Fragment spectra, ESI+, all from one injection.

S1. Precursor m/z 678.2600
56.0500 (10, C3H6N+), 60.0448 (6, C2H6NO+), 70.0655 (83, C4H8N+), 72.0812 (48, C4H10N+), 84.0447 (31, C4H6NO+), 84.0810 (38, C5H10N+), 86.0966 (100, C5H12N+), 87.0556 (4, C3H7N2O+), 101.0714 (5, C4H9N2O+), 102.0551 (24, C4H8NO2+), 104.0531 (20, C4H10NS+), 110.0714 (13, C5H8N3+), 120.0810 (61, C8H10N+), 129.1024 (38), 133.0613 (5, C4H9N2O3+), 136.0759 (6, C8H10NO+), 159.0922 (10, C10H11N2+), 215.1401 (5)
Annotation: Likely formula C32H41N5O8S ([M+Na]+, ion C32H41N5NaO8S+). This ion alone may not settle the call. RT 3.8 min.

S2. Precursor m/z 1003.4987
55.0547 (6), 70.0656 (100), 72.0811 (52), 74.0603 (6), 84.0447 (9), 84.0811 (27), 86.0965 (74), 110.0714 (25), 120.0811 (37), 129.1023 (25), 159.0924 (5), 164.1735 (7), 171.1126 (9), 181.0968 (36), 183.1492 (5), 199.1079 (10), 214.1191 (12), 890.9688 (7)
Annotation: Low-mass fragments fit 159.0924 C10H11N2+, 120.0811 C8H10N+, 110.0714 C5H8N3+, 86.0965 C5H12N+, 84.0811 C5H10N+, 84.0447 C4H6NO+, 74.0603 C3H8NO+, 72.0811 C4H10N+, 70.0656 C4H8N+, 55.0547 C4H7+. Often a marker: 120.0811 (phenylalanine immonium), 110.0714 (histidine immonium), 86.0965 (leucine or isoleucine immonium); isomers are possible. RT 3.8 min.

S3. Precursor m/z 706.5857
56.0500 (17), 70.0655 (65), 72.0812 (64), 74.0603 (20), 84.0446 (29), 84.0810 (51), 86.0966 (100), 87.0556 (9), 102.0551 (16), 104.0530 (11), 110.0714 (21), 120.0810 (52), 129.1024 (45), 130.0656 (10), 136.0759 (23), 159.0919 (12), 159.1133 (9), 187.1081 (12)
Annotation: Low-mass fragments fit 159.1133 C7H15N2O2+, 159.0919 C10H11N2+, 136.0759 C8H10NO+, 130.0656 C9H8N+, 120.0810 C8H10N+, 110.0714 C5H8N3+, 102.0551 C4H8NO2+, 87.0556 C3H7N2O+, 86.0966 C5H12N+, 84.0810 C5H10N+, 84.0446 C4H6NO+, 74.0603 C3H8NO+, 72.0812 C4H10N+, 70.0655 C4H8N+, 56.0500 C3H6N+. Often a marker: 136.0759 (tyrosine immonium), 120.0810 (phenylalanine immonium), 110.0714 (histidine immonium); isomers are possible. Candidate ion formulas, none certain: C38H81N3O6P+, score 0.12. RT 4.0 min.

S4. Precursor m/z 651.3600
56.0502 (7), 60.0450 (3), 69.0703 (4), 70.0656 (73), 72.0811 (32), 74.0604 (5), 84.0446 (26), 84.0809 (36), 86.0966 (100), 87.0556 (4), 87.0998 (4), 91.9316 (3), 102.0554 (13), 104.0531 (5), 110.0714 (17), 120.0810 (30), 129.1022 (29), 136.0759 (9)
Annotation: Low-mass fragments fit 136.0759 C8H10NO+, 120.0810 C8H10N+, 110.0714 C5H8N3+, 102.0554 C4H8NO2+, 86.0966 C5H12N+, 84.0809 C5H10N+, 84.0446 C4H6NO+, 72.0811 C4H10N+, 70.0656 C4H8N+, 56.0502 C3H6N+. Often a marker: 120.0810 (phenylalanine immonium), 110.0714 (histidine immonium), 86.0966 (leucine or isoleucine immonium); isomers are possible. RT 4.0 min.

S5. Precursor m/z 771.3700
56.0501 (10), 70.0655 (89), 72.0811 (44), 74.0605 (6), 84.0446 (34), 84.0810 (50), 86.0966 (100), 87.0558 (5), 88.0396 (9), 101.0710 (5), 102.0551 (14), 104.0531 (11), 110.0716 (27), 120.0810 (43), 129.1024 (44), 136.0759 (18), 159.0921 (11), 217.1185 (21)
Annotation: Low-mass fragments fit 159.0921 C10H11N2+, 136.0759 C8H10NO+, 120.0810 C8H10N+, 110.0716 C5H8N3+, 102.0551 C4H8NO2+, 101.0710 C4H9N2O+, 88.0396 C3H6NO2+, 87.0558 C3H7N2O+, 86.0966 C5H12N+, 84.0810 C5H10N+, 84.0446 C4H6NO+, 74.0605 C3H8NO+, 72.0811 C4H10N+, 70.0655 C4H8N+, 56.0501 C3H6N+. Often a marker: 136.0759 (tyrosine immonium), 120.0810 (phenylalanine immonium), 110.0716 (histidine immonium); isomers are possible. RT 4.0 min.

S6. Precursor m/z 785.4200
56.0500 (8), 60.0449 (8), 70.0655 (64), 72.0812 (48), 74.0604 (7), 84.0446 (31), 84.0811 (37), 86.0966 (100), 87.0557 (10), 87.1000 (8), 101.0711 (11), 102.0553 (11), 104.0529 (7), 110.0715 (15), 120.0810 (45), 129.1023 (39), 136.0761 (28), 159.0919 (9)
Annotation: Low-mass fragments fit 159.0919 C10H11N2+, 136.0761 C8H10NO+, 120.0810 C8H10N+, 110.0715 C5H8N3+, 102.0553 C4H8NO2+, 101.0711 C4H9N2O+, 87.0557 C3H7N2O+, 86.0966 C5H12N+, 84.0811 C5H10N+, 84.0446 C4H6NO+, 74.0604 C3H8NO+, 72.0812 C4H10N+, 70.0655 C4H8N+, 60.0449 C2H6NO+, 56.0500 C3H6N+. Often a marker: 136.0761 (tyrosine immonium), 120.0810 (phenylalanine immonium), 110.0715 (histidine immonium); isomers are possible. RT 4.4 min.

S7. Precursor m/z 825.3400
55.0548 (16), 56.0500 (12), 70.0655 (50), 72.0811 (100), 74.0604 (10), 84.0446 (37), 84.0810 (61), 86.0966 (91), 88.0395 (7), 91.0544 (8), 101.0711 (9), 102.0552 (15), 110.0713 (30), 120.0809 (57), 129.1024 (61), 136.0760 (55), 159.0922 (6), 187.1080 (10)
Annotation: Low-mass fragments fit 159.0922 C10H11N2+, 136.0760 C8H10NO+, 120.0809 C8H10N+, 110.0713 C5H8N3+, 102.0552 C4H8NO2+, 101.0711 C4H9N2O+, 91.0544 C7H7+, 88.0395 C3H6NO2+, 86.0966 C5H12N+, 84.0810 C5H10N+, 84.0446 C4H6NO+, 74.0604 C3H8NO+, 72.0811 C4H10N+, 70.0655 C4H8N+, 56.0500 C3H6N+, 55.0548 C4H7+. Often a marker: 136.0760 (tyrosine immonium), 120.0809 (phenylalanine immonium), 110.0713 (histidine immonium); isomers are possible. RT 4.5 min.

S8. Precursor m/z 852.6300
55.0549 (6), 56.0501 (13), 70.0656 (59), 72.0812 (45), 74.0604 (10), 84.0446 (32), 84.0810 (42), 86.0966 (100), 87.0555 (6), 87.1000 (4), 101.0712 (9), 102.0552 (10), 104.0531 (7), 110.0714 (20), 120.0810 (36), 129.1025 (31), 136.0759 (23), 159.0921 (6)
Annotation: Low-mass fragments fit 159.0921 C10H11N2+, 136.0759 C8H10NO+, 120.0810 C8H10N+, 110.0714 C5H8N3+, 102.0552 C4H8NO2+, 101.0712 C4H9N2O+, 87.0555 C3H7N2O+, 86.0966 C5H12N+, 84.0810 C5H10N+, 84.0446 C4H6NO+, 74.0604 C3H8NO+, 72.0812 C4H10N+, 70.0656 C4H8N+, 56.0501 C3H6N+, 55.0549 C4H7+. Often a marker: 136.0759 (tyrosine immonium), 120.0810 (phenylalanine immonium), 110.0714 (histidine immonium); isomers are possible. RT 4.5 min.

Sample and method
Species: Mus musculus
Instrument: Q Exactive
Run details: material: duodenum; method: reverse phase C18, positive ESI, Q Exactive; extract: methanol-water (1:1)
Title: ABX 3D Mouse Plates 1-16
Keywords: 3DMouse
Accession: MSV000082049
